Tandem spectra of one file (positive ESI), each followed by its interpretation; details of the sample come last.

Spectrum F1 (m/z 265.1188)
+++ 25-60%: [121.1015 [C9H13+], 83.0861 [C6H11+], 79.0548 [C6H7+], 107.0858 [C8H11+], 99.0444 [C5H7O2+], 247.2416, 109.1014 [C8H13+], 97.1016 [C7H13+], 247.1321, 135.1171 [C10H15+], 95.0497 [C6H7O+], 85.0653 [C5H9O+]]
++++ above 60% of base peak: [81.0704 [C6H9+], 95.0859 [C7H11+], 69.0705 [C5H9+], 93.0703 [C7H9+], 67.0549 [C5H7+], 55.0550 [C4H7+]]
Annotation: Ion formula C13H17N2O4+; adduct and structure open. A better scan would help confirm this. (p = 0.93). Retention 419 s.

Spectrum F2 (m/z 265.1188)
+++ 25-60%: [67.0549 [C5H7+], 121.1013 [C9H13+], 109.1015 [C8H13+], 79.0548 [C6H7+], 109.0651 [C7H9O+], 57.0707 [C4H9+], 205.1226, 135.1169 [C10H15+], 91.0547 [C7H7+], 71.0497 [C4H7O+]]
++++ above 60% of base peak: [95.0859 [C7H11+], 81.0704 [C6H9+], 93.0704 [C7H9+], 69.0705 [C5H9+], 55.0550 [C4H7+], 247.1327, 99.0445 [C5H7O2+], 107.0859 [C8H11+]]
Annotation: Ion formula C13H17N2O4+; adduct and structure open. A better scan would help confirm this. (p = 0.93). Retention 416 s.

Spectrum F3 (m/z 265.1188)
+++ 25-60%: [121.1014 [C9H13+], 107.0859 [C8H11+], 247.1330, 99.0446 [C5H7O2+], 79.0548 [C6H7+], 109.0651 [C7H9O+], 135.1168 [C10H15+], 151.1118 [C10H15O+], 55.0550 [C4H7+], 95.0497 [C6H7O+], 135.0805 [C9H11O+], 219.2107, 105.0701 [C8H9+], 85.0654 [C5H9O+]]
++++ above 60% of base peak: [93.0704 [C7H9+], 81.0705 [C6H9+], 67.0549 [C5H7+], 95.0859 [C7H11+]]
Annotation: Ion formula C13H17N2O4+; adduct and structure open. A better scan would help confirm this. (p = 0.93). Retention 410 s.

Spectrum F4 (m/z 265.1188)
+++ 25-60%: [83.0860 [C6H11+], 135.1170 [C10H15+], 79.0548 [C6H7+], 109.1016 [C8H13+], 99.0445 [C5H7O2+], 105.0701 [C8H9+], 247.1325, 95.0497 [C6H7O+], 57.0706 [C4H9+]]
++++ above 60% of base peak: [95.0861 [C7H11+], 93.0704 [C7H9+], 81.0704 [C6H9+], 69.0705 [C5H9+], 67.0549 [C5H7+], 121.1014 [C9H13+], 247.2420, 107.0859 [C8H11+], 55.0550 [C4H7+]]
Annotation: Ion formula C13H17N2O4+; adduct and structure open. A better scan would help confirm this. (p = 0.93). Retention 419 s.

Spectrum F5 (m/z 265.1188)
+++ 25-60%: [151.1118 [C10H15O+], 121.1014 [C9H13+], 99.0446 [C5H7O2+], 119.0860 [C9H11+], 95.0496 [C6H7O+], 107.0859 [C8H11+], 79.0549 [C6H7+], 105.0703 [C8H9+], 135.0807 [C9H11O+], 205.1231, 123.0810 [C8H11O+], 109.0650 [C7H9O+], 91.0548 [C7H7+]]
++++ above 60% of base peak: [93.0704 [C7H9+], 81.0705 [C6H9+], 95.0860 [C7H11+], 67.0549 [C5H7+], 247.1327]
Annotation: Ion formula C13H17N2O4+; adduct and structure open. A better scan would help confirm this. (p = 0.93). Retention 411 s.

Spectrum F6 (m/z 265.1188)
+++ 25-60%: [99.0445 [C5H7O2+], 121.1013 [C9H13+], 67.0549 [C5H7+], 107.0857 [C8H11+], 247.1329, 135.0804 [C9H11O+], 109.0653 [C7H9O+], 105.0703 [C8H9+], 123.0807 [C8H11O+], 69.0706 [C5H9+], 109.1016 [C8H13+], 55.0551 [C4H7+], 57.0708 [C4H9+]]
++++ above 60% of base peak: [151.1118 [C10H15O+], 81.0704 [C6H9+], 95.0496 [C6H7O+], 95.0861 [C7H11+], 93.0704 [C7H9+]]
Annotation: Ion formula C13H17N2O4+; adduct and structure open. A better scan would help confirm this. (p = 0.93). Retention 406 s.

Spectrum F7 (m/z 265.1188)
+++ 25-60%: [107.0859 [C8H11+], 247.1324, 109.0650 [C7H9O+], 69.0706 [C5H9+], 79.0549 [C6H7+], 57.0707 [C4H9+], 105.0702 [C8H9+], 119.0857 [C9H11+], 205.1224, 135.0803 [C9H11O+]]
++++ above 60% of base peak: [93.0703 [C7H9+], 95.0860 [C7H11+], 81.0704 [C6H9+], 151.1119 [C10H15O+], 121.1015 [C9H13+], 67.0549 [C5H7+], 95.0496 [C6H7O+], 99.0444 [C5H7O2+]]
Annotation: Ion formula C13H17N2O4+; adduct and structure open. A better scan would help confirm this. (p = 0.93). Retention 408 s.

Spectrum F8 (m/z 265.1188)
+++ 25-60%: [151.1118 [C10H15O+], 95.0497 [C6H7O+], 119.0857 [C9H11+], 109.0653 [C7H9O+], 105.0700 [C8H9+], 55.0550 [C4H7+], 135.0802 [C9H11O+], 71.0498 [C4H7O+], 107.0859 [C8H11+], 69.0706 [C5H9+], 121.0651 [C8H9O+]]
++++ above 60% of base peak: [93.0703 [C7H9+], 81.0705 [C6H9+], 95.0860 [C7H11+], 67.0550 [C5H7+], 99.0446 [C5H7O2+], 247.1332, 121.1013 [C9H13+]]
Annotation: Ion formula C13H17N2O4+; adduct and structure open. A better scan would help confirm this. (p = 0.93). Retention 414 s.

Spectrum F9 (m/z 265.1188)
+++ 25-60%: [107.0861 [C8H11+], 79.0548 [C6H7+], 247.2417, 83.0860 [C6H11+], 99.0444 [C5H7O2+], 109.1016 [C8H13+], 119.0858 [C9H11+], 95.0496 [C6H7O+], 135.1168 [C10H15+], 247.1336, 97.1017 [C7H13+]]
++++ above 60% of base peak: [81.0705 [C6H9+], 95.0860 [C7H11+], 69.0705 [C5H9+], 93.0704 [C7H9+], 55.0550 [C4H7+], 67.0549 [C5H7+], 121.1015 [C9H13+]]
Annotation: Ion formula C13H17N2O4+; adduct and structure open. A better scan would help confirm this. (p = 0.93). Retention 420 s.

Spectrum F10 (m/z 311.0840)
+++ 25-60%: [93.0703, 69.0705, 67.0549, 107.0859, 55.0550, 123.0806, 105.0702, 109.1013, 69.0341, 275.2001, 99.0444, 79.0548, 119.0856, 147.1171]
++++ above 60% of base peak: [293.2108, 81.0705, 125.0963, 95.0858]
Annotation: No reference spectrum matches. Formula: undetermined. Small ions: 119.0856 C9H11+, 109.1013 C8H13+, 107.0859 C8H11+, 105.0702 C8H9+, 95.0858 C7H11+, 93.0703 C7H9+, 81.0705 C6H9+, 79.0548 C6H7+, 69.0705 C5H9+, 69.0341 C4H5O+, 67.0549 C5H7+, 55.0550 C4H7+. Retention 416 s.

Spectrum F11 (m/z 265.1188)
+++ 25-60%: [121.1014 [C9H13+], 247.1326, 205.1221, 55.0550 [C4H7+], 95.0497 [C6H7O+], 69.0705 [C5H9+], 79.0547 [C6H7+], 119.0857 [C9H11+], 105.0703 [C8H9+], 85.0653 [C5H9O+], 109.1016 [C8H13+], 109.0649 [C7H9O+]]
++++ above 60% of base peak: [81.0704 [C6H9+], 95.0860 [C7H11+], 93.0704 [C7H9+], 67.0549 [C5H7+], 99.0444 [C5H7O2+], 107.0859 [C8H11+]]
Annotation: Ion formula C13H17N2O4+; adduct and structure open. A better scan would help confirm this. (p = 0.93). Retention 415 s.

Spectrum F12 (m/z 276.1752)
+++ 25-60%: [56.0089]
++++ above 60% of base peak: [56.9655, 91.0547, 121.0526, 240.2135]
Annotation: Best ion formula, uncertain: C20H22N+. A better scan would help confirm this. Retention 409 s.

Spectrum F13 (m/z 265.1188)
+++ 25-60%: [151.1118 [C10H15O+], 55.0550 [C4H7+], 121.1014 [C9H13+], 95.0495 [C6H7O+], 119.0859 [C9H11+], 107.0859 [C8H11+], 123.0808 [C8H11O+], 135.0805 [C9H11O+], 205.1223, 109.0651 [C7H9O+], 71.0499 [C4H7O+]]
++++ above 60% of base peak: [81.0705 [C6H9+], 95.0860 [C7H11+], 67.0549 [C5H7+], 93.0703 [C7H9+], 99.0445 [C5H7O2+], 247.1324, 69.0704 [C5H9+]]
Annotation: Ion formula C13H17N2O4+; adduct and structure open. A better scan would help confirm this. (p = 0.93). Retention 414 s.

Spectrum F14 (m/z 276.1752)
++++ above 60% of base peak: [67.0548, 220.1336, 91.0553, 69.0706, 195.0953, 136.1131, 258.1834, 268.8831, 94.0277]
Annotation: Best ion formula, uncertain: C20H22N+. A better scan would help confirm this. Retention 412 s.

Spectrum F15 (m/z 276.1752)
+++ 25-60%: [144.0898, 70.0972, 77.0147]
++++ above 60% of base peak: [81.0701 [C6H9+], 71.0861 [C5H11+], 93.0701 [C7H9+], 95.0854 [C7H11+], 122.0600, 56.9654, 67.0549 [C5H7+], 106.9219]
Annotation: Ion formula C20H22N+; adduct and structure open. A better scan would help confirm this. (p = 0.95). Retention 410 s.

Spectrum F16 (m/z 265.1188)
+++ 25-60%: [67.0550 [C5H7+], 55.0550 [C4H7+], 121.1013 [C9H13+], 109.1014 [C8H13+], 99.0445 [C5H7O2+], 83.0861 [C6H11+], 247.1326, 247.2418, 107.0859 [C8H11+], 57.0706 [C4H9+], 79.0548 [C6H7+], 135.1171 [C10H15+], 105.0703 [C8H9+], 71.0861 [C5H11+]]
++++ above 60% of base peak: [81.0705 [C6H9+], 95.0860 [C7H11+], 69.0705 [C5H9+], 93.0704 [C7H9+]]
Annotation: Ion formula C13H17N2O4+; adduct and structure open. A better scan would help confirm this. (p = 0.93). Retention 421 s.

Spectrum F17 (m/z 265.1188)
+++ 25-60%: [55.0550 [C4H7+], 107.0860 [C8H11+], 109.1015 [C8H13+], 247.2417, 83.0861 [C6H11+], 99.0445 [C5H7O2+], 135.1171 [C10H15+], 57.0707 [C4H9+], 97.1016 [C7H13+], 79.0548 [C6H7+], 119.0859 [C9H11+], 247.1327]
++++ above 60% of base peak: [81.0704 [C6H9+], 69.0706 [C5H9+], 95.0860 [C7H11+], 93.0703 [C7H9+], 67.0549 [C5H7+], 121.1013 [C9H13+]]
Annotation: Ion formula C13H17N2O4+; adduct and structure open. A better scan would help confirm this. (p = 0.93). Retention 418 s.

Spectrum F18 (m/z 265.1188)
+++ 25-60%: [85.0654 [C5H9O+], 67.0548 [C5H7+], 95.0498 [C6H7O+], 109.0652 [C7H9O+], 119.0857 [C9H11+], 71.0862 [C5H11+], 205.1221, 135.0805 [C9H11O+], 105.0704 [C8H9+], 55.0550 [C4H7+], 161.0962 [C11H13O+]]
++++ above 60% of base peak: [93.0704 [C7H9+], 81.0705 [C6H9+], 99.0444 [C5H7O2+], 247.1326, 95.0860 [C7H11+], 107.0858 [C8H11+], 121.1015 [C9H13+]]
Annotation: Ion formula C13H17N2O4+; adduct and structure open. A better scan would help confirm this. (p = 0.93). Retention 413 s.

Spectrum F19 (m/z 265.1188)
+++ 25-60%: [107.0859 [C8H11+], 55.0550 [C4H7+], 99.0445 [C5H7O2+], 83.0861 [C6H11+], 247.2420, 135.1171 [C10H15+], 109.1014 [C8H13+], 247.1330, 79.0547 [C6H7+], 205.1224, 119.0859 [C9H11+], 109.0650 [C7H9O+]]
++++ above 60% of base peak: [95.0859 [C7H11+], 93.0703 [C7H9+], 81.0705 [C6H9+], 67.0549 [C5H7+], 69.0705 [C5H9+], 121.1014 [C9H13+]]
Annotation: Ion formula C13H17N2O4+; adduct and structure open. A better scan would help confirm this. (p = 0.93). Retention 417 s.

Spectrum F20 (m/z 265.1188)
+++ 25-60%: [99.0444 [C5H7O2+], 121.1013 [C9H13+], 247.1326, 55.0550 [C4H7+], 95.0496 [C6H7O+], 109.1014 [C8H13+], 107.0860 [C8H11+], 109.0653 [C7H9O+], 85.0652 [C5H9O+], 151.1119 [C10H15O+], 119.0858 [C9H11+], 205.1217, 79.0548 [C6H7+]]
++++ above 60% of base peak: [95.0860 [C7H11+], 93.0704 [C7H9+], 81.0705 [C6H9+], 67.0549 [C5H7+], 69.0706 [C5H9+]]
Annotation: Ion formula C13H17N2O4+; adduct and structure open. A better scan would help confirm this. (p = 0.93). Retention 415 s.

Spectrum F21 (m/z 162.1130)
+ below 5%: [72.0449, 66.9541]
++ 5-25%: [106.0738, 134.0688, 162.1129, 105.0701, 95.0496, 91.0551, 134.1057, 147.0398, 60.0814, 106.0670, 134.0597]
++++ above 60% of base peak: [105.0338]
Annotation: Ion formula C7H16NO3+; adduct and structure open. A better scan would help confirm this. Much of the strong signal is not assigned to this ion. Retention 406 s.

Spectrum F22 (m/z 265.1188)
+++ 25-60%: [205.1222, 69.0705 [C5H9+], 95.0496 [C6H7O+], 119.0857 [C9H11+], 105.0703 [C8H9+], 109.0648 [C7H9O+], 79.0547 [C6H7+], 57.0706 [C4H9+], 55.0550 [C4H7+]]
++++ above 60% of base peak: [93.0703 [C7H9+], 81.0704 [C6H9+], 95.0859 [C7H11+], 67.0548 [C5H7+], 121.1013 [C9H13+], 99.0443 [C5H7O2+], 107.0859 [C8H11+], 247.1326, 151.1122 [C10H15O+]]
Annotation: Ion formula C13H17N2O4+; adduct and structure open. A better scan would help confirm this. (p = 0.93). Retention 412 s.

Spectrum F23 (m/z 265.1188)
+++ 25-60%: [67.0549 [C5H7+], 99.0444 [C5H7O2+], 121.1012 [C9H13+], 107.0858 [C8H11+], 71.0862 [C5H11+], 247.1324, 205.1227, 79.0547 [C6H7+], 85.0653 [C5H9O+], 109.0652 [C7H9O+], 135.0805 [C9H11O+], 105.0702 [C8H9+], 69.0706 [C5H9+]]
++++ above 60% of base peak: [81.0705 [C6H9+], 93.0703 [C7H9+], 95.0860 [C7H11+], 151.1118 [C10H15O+], 95.0496 [C6H7O+]]
Annotation: Ion formula C13H17N2O4+; adduct and structure open. A better scan would help confirm this. (p = 0.93). Retention 407 s.

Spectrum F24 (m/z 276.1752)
+++ 25-60%: [184.8996, 133.1025 [C10H13+], 94.0664 [C6H8N+], 107.0852 [C8H11+]]
++++ above 60% of base peak: [81.0704 [C6H9+], 79.0549 [C6H7+]]
Annotation: Best ion formula, uncertain: C20H22N+. (p = 0.83). Retention 409 s.
Candidates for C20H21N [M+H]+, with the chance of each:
  Cc1cccnc1-c1ccccc1C=CC1=CCCCC1 (0.13)
  other (0.87)

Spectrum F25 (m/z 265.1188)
+++ 25-60%: [79.0548 [C6H7+], 123.0808 [C8H11O+], 149.0960 [C10H13O+], 205.1228, 71.0862 [C5H11+], 105.0704 [C8H9+]]
++++ above 60% of base peak: [99.0444 [C5H7O2+], 93.0703 [C7H9+], 81.0705 [C6H9+], 67.0549 [C5H7+], 95.0859 [C7H11+], 121.1014 [C9H13+], 247.1327, 107.0859 [C8H11+], 109.0652 [C7H9O+], 95.0497 [C6H7O+], 151.1120 [C10H15O+], 135.0803 [C9H11O+]]
Annotation: Ion formula C13H17N2O4+; adduct and structure open. A better scan would help confirm this. (p = 0.93). Retention 412 s.

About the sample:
Source given for the study: chemicals
Acquired on: Q Exactive Plus
Sample metadata: material: carnitine; setting: Metal surface; dose: 10 uM; time: 45 min
Dataset: Swabbing Project Massive Documents data
Accession: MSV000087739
